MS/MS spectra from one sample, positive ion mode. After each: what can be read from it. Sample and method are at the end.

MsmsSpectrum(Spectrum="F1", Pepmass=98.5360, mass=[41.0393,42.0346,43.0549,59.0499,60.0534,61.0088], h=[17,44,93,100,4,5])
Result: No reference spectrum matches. No formula scored well. Observed at 16.3 min.

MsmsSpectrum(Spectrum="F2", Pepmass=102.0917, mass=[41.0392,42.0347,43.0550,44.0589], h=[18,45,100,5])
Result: Tentative composition C5H12NO+. Observed at 16.4 min.

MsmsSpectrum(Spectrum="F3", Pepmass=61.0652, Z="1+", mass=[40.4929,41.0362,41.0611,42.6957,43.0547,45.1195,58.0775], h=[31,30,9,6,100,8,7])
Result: C3H9O+; most likely C3H8O as [M+H]+. No structure assigned. This scan alone may not settle the call. Observed at 17.1 min.
Possible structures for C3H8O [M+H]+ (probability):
- Methoxyethane, CCOC, p=0.26
- propan-2-ol, CC(C)O, p=0.15
- 1-propanol, CCCO, p=0.07
- other, p=0.52

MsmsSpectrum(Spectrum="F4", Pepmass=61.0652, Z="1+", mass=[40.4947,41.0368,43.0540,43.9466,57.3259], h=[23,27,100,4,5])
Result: C3H9O+; most likely C3H8O as [M+H]+. No structure assigned. This scan alone may not settle the call. Observed at 17.2 min.
Possible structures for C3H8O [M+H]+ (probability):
- Methoxyethane, CCOC, p=0.26
- propan-2-ol, CC(C)O, p=0.15
- 1-propanol, CCCO, p=0.07
- other, p=0.52

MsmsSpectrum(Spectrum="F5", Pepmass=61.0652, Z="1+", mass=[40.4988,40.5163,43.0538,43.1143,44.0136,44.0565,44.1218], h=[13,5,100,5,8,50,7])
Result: Tentative composition C3H9O+. This scan alone may not settle the call. Observed at 17.6 min.
Possible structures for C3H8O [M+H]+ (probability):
- Methoxyethane, CCOC, p=0.09
- propan-2-ol, CC(C)O, p=0.05
- other, p=0.86

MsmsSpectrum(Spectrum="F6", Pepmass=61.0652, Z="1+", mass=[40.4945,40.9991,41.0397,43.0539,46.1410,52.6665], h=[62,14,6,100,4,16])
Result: Tentative composition C3H9O+. This scan alone may not settle the call. Observed at 17.7 min.
Possible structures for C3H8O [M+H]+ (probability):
- Methoxyethane, CCOC, p=0.09
- propan-2-ol, CC(C)O, p=0.05
- other, p=0.86

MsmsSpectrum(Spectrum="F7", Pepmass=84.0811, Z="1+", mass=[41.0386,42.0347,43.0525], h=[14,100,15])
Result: C5H10N+; most likely C5H9N as [M+H]+. No structure assigned. Likely class: Organonitrogen compounds. Observed at 18.1 min.
Possible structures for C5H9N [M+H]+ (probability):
- Isovaleronitrile, CC(C)CC#N, p=0.21
- other, p=0.79

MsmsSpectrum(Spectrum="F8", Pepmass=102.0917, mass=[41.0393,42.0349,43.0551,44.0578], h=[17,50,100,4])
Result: Tentative composition C5H12NO+. Observed at 18.7 min.

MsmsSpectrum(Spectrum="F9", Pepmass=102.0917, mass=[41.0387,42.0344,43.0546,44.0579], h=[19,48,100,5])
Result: Tentative composition C5H12NO+. Observed at 20.2 min.

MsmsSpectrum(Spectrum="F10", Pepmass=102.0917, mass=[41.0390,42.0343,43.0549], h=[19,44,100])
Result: Tentative composition C5H12NO+. Observed at 20.7 min.

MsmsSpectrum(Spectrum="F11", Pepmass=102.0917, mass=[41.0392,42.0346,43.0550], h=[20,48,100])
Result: Tentative composition C5H12NO+. Observed at 26.2 min.

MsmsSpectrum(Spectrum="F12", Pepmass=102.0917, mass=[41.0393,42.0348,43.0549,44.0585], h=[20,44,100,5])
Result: Tentative composition C5H12NO+. Observed at 27.3 min.

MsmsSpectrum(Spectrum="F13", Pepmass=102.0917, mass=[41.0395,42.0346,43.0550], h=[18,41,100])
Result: Tentative composition C5H12NO+. Observed at 27.8 min.

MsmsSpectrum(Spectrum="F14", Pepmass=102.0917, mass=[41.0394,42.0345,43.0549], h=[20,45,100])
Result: Tentative composition C5H12NO+. Observed at 28.7 min.

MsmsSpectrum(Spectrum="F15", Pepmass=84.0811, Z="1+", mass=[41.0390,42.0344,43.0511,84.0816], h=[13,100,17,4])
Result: C5H10N+; most likely C5H9N as [M+H]+. No structure assigned. Likely class: Organonitrogen compounds. Observed at 28.8 min.
Possible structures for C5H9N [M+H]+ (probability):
- Isovaleronitrile, CC(C)CC#N, p=0.16
- other, p=0.84

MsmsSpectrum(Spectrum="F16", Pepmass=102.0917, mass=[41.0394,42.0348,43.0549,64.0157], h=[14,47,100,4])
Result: Tentative composition C5H12NO+. Observed at 31.9 min.

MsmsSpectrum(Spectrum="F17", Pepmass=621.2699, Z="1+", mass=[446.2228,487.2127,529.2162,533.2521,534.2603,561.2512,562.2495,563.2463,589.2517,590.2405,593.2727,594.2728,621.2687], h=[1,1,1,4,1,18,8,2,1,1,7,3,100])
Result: C36H37N4O6+; most likely C36H36N4O6 as [M+H]+. No structure assigned. Likely class: Tetrapyrroles and derivatives. Observed at 36.9 min.

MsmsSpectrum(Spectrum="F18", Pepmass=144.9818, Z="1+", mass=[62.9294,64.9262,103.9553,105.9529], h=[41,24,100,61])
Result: Reads as inorganic or metal-containing ion. Observed at 37.4 min.

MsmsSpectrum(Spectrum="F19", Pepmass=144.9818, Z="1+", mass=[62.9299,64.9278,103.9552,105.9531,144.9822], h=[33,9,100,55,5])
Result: Reads as inorganic or metal-containing ion. Observed at 39.4 min.

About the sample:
Source: Fraxinus excelsior
Instrument: 6520 Q-TOF LC/MS (Agilent)
Study design: Untargeted leaf metabolomics of ash (Fraxinus excelsior) trees with low or high susceptibility to ash dieback caused by Hymenoscyphus fraxineus. Five tolerant and five susceptible genotypes were each sampled in triplicate to find discriminating features such as iridoid glycosides.
Health: low susceptibility to ash dieback (tolerant)
Genotype: tree genotype C
Extract: 80% methanol
Material: leaf
Dataset: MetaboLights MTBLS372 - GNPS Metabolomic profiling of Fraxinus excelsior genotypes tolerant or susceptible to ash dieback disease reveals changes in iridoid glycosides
